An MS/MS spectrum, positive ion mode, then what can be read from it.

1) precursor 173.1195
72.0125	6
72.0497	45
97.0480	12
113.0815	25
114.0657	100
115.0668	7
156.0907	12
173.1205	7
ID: No annotation. Retention 19 s.

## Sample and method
Species: Boletopsis grisea group
Mass spectrometer: impact HD
This injection: setting: wild collected, mushroom festival, rural; extract: methanol; material: mushroom fruiting body tissue
Title: Mount Pisgah Mushrooms 2019 Samples
